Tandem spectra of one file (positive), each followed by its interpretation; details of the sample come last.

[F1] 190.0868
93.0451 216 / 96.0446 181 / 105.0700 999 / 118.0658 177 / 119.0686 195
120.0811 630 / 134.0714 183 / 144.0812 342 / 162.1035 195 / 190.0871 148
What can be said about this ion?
C11H12NO2+; most likely C11H11NO2 as [M+H]+. No structure assigned. Collision energy 60.
Fragment ions: 190.0871 = precursor; 144.0812 = C10H10N+; 120.0811 = C8H10N+; 118.0658 = C8H8N+; 105.0700 = C8H9+; 96.0446 = C5H6NO+

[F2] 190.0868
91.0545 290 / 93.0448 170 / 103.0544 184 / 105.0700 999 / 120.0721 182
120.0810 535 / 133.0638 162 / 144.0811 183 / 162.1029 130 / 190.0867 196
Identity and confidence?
C11H12NO2+; most likely C11H11NO2 as [M+H]+. No structure assigned. Collision energy 60.
Fragment ions: 190.0867 = precursor; 144.0811 = C10H10N+; 120.0810 = C8H10N+; 105.0700 = C8H9+; 103.0544 = C8H7+; 91.0545 = C7H7+

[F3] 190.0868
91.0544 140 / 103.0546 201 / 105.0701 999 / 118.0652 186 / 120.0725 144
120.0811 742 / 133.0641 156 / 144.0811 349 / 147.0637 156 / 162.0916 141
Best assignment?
C11H12NO2+; most likely C11H11NO2 as [M+H]+. No structure assigned. Collision energy 60.
Fragment ions: 162.0916 = C10H12NO+; 144.0811 = C10H10N+; 120.0811 = C8H10N+; 118.0652 = C8H8N+; 105.0701 = C8H9+; 103.0546 = C8H7+; 91.0544 = C7H7+

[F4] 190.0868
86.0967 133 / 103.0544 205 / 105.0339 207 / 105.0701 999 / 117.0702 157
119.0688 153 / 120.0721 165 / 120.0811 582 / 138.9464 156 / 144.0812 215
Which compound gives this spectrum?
C11H12NO2+; most likely C11H11NO2 as [M+H]+. No structure assigned. Collision energy 60.
Fragment ions: 144.0812 = C10H10N+; 120.0811 = C8H10N+; 117.0702 = C9H9+; 105.0701 = C8H9+; 105.0339 = C7H5O+; 103.0544 = C8H7+

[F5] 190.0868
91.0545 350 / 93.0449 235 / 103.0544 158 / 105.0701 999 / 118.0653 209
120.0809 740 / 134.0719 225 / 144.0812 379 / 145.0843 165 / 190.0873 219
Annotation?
C11H12NO2+; most likely C11H11NO2 as [M+H]+. No structure assigned. Collision energy 60.
Fragment ions: 190.0873 = precursor; 144.0812 = C10H10N+; 120.0809 = C8H10N+; 118.0653 = C8H8N+; 105.0701 = C8H9+; 103.0544 = C8H7+; 91.0545 = C7H7+

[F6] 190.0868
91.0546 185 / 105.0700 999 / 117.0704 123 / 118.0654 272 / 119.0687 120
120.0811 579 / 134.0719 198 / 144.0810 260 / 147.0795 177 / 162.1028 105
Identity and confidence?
C11H12NO2+; most likely C11H11NO2 as [M+H]+. No structure assigned. Collision energy 60.
Fragment ions: 144.0810 = C10H10N+; 120.0811 = C8H10N+; 118.0654 = C8H8N+; 117.0704 = C9H9+; 105.0700 = C8H9+; 91.0546 = C7H7+

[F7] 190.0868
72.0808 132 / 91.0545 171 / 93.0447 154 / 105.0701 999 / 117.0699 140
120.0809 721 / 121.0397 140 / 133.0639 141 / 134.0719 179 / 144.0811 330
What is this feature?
C11H12NO2+; most likely C11H11NO2 as [M+H]+. No structure assigned. Collision energy 60.
Fragment ions: 144.0811 = C10H10N+; 120.0809 = C8H10N+; 117.0699 = C9H9+; 105.0701 = C8H9+; 91.0545 = C7H7+

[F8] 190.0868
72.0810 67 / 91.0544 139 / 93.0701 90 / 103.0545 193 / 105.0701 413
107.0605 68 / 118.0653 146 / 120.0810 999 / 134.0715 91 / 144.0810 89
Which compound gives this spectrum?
C11H12NO2+; most likely C11H11NO2 as [M+H]+. No structure assigned. Collision energy 60.
Fragment ions: 144.0810 = C10H10N+; 120.0810 = C8H10N+; 118.0653 = C8H8N+; 105.0701 = C8H9+; 103.0545 = C8H7+; 93.0701 = C7H9+; 91.0544 = C7H7+

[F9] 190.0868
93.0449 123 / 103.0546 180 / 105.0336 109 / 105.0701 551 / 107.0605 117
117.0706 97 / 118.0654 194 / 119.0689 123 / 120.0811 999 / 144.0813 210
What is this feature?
C11H12NO2+; most likely C11H11NO2 as [M+H]+. No structure assigned. Collision energy 60.
Fragment ions: 144.0813 = C10H10N+; 120.0811 = C8H10N+; 118.0654 = C8H8N+; 117.0706 = C9H9+; 105.0701 = C8H9+; 105.0336 = C7H5O+; 103.0546 = C8H7+

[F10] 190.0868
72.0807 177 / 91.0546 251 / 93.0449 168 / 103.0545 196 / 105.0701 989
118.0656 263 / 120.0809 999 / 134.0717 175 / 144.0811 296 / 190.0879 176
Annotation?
C11H12NO2+; most likely C11H11NO2 as [M+H]+. No structure assigned. Collision energy 60.
Fragment ions: 190.0879 = precursor; 144.0811 = C10H10N+; 120.0809 = C8H10N+; 118.0656 = C8H8N+; 105.0701 = C8H9+; 103.0545 = C8H7+; 91.0546 = C7H7+

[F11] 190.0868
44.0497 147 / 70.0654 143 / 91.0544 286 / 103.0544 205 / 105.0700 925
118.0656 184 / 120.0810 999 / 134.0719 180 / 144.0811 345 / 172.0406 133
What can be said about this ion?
C11H12NO2+; most likely C11H11NO2 as [M+H]+. No structure assigned. Collision energy 60.
Fragment ions: 144.0811 = C10H10N+; 134.0719 = C9H10O+•; 120.0810 = C8H10N+; 118.0656 = C8H8N+; 105.0700 = C8H9+; 103.0544 = C8H7+; 91.0544 = C7H7+; 70.0654 = C4H8N+; 44.0497 = C2H6N+

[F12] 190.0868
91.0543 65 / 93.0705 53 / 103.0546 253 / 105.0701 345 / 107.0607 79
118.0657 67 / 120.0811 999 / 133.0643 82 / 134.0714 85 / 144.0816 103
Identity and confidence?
C11H12NO2+; most likely C11H11NO2 as [M+H]+. No structure assigned. Collision energy 60.
Fragment ions: 144.0816 = C10H10N+; 133.0643 = C9H9O+; 120.0811 = C8H10N+; 118.0657 = C8H8N+; 105.0701 = C8H9+; 103.0546 = C8H7+; 93.0705 = C7H9+; 91.0543 = C7H7+

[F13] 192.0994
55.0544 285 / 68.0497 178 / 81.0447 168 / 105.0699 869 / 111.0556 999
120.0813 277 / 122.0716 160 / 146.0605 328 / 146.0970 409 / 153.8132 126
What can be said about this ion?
Low-mass fragments fit 122.0716 C6H8N3+, 120.0813 C8H10N+, 68.0497 C4H6N+, 55.0544 C4H7+. Possible markers: 120.0813 (phenylalanine immonium). Collision energy 60.

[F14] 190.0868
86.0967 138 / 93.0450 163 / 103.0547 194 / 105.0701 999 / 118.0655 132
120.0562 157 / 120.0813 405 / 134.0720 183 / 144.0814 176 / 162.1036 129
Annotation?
C11H12NO2+; most likely C11H11NO2 as [M+H]+. No structure assigned. Collision energy 60.
Fragment ions: 144.0814 = C10H10N+; 134.0720 = C9H10O+•; 120.0813 = C8H10N+; 118.0655 = C8H8N+; 105.0701 = C8H9+; 103.0547 = C8H7+

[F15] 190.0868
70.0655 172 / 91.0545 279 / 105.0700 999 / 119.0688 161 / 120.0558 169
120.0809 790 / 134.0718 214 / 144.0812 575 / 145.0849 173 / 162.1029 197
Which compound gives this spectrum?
C11H12NO2+; most likely C11H11NO2 as [M+H]+. No structure assigned. Collision energy 60.
Fragment ions: 144.0812 = C10H10N+; 120.0809 = C8H10N+; 105.0700 = C8H9+; 91.0545 = C7H7+; 70.0655 = C4H8N+

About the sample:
Sample origin: Bacteroides uniformis
MS platform: Thermo Orbitrap Exploris 480
Preparation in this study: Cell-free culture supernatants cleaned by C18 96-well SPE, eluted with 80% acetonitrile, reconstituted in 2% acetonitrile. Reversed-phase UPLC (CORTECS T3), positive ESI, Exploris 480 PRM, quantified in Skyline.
Medium: tryptic soy broth
Strain: strain A6
Material: culture supernatant
Run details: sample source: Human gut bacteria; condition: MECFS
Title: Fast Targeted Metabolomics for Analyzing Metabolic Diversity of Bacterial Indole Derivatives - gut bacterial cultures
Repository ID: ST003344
